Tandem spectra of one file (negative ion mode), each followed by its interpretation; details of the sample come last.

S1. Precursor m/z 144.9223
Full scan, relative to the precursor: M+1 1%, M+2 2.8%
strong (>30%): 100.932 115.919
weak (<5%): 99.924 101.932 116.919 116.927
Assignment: Likely inorganic or metal-containing ion. Estimated probability 0.80. Elutes at 1.3 min. Energy setting: 21.5.

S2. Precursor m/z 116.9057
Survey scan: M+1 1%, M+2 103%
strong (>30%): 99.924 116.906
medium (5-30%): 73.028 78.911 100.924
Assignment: Likely inorganic or metal-containing ion. This scan alone may not settle the call. Estimated probability 0.78. Elutes at 1.2 min. Energy setting: 21.5.

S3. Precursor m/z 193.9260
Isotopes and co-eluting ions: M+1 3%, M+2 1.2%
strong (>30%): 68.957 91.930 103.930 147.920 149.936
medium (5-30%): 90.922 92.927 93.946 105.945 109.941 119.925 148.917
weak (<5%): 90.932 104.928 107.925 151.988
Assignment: Likely inorganic or metal-containing ion. Estimated probability 0.80. Elutes at 1.1 min. Energy setting: 21.5.

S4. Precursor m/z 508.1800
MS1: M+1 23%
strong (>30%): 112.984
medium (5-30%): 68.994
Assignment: The ion is C22H31NNaO11-. This ion alone may not settle the call. Elutes at 1.2 min. Energy setting: 21.5.

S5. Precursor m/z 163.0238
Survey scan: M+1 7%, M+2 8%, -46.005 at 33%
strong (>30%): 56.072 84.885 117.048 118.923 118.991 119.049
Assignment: Likely inorganic or metal-containing ion. This scan alone may not settle the call. Estimated probability 0.78. Elutes at 1.1 min. Energy setting: 21.5.

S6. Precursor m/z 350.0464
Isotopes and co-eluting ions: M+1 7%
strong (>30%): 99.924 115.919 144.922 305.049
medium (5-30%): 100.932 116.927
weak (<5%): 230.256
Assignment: Likely inorganic or metal-containing ion. Estimated probability 0.80. Elutes at 1.3 min. Energy setting: 21.5.

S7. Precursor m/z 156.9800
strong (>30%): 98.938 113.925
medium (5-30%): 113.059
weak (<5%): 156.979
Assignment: Likely inorganic or metal-containing ion. Estimated probability 0.80. Elutes at 1.2 min. Energy setting: 21.5.

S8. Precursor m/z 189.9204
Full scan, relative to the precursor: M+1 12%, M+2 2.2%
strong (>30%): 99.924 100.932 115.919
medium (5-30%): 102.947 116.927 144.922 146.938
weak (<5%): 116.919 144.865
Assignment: Likely inorganic or metal-containing ion. Estimated probability 0.80. Elutes at 1.3 min. Energy setting: 21.5.

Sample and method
Sample origin: Solanum lycopersicum
MS platform: Thermo Q Exactive Plus Orbitrap
Preparation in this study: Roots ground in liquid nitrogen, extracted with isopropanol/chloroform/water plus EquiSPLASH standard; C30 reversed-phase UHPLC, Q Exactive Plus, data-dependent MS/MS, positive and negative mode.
Treatment: hypoxia (48 h waterlogging)
Material: roots
Strain: Moneymaker
Method: C30 reversed phase, negative mode
Extract: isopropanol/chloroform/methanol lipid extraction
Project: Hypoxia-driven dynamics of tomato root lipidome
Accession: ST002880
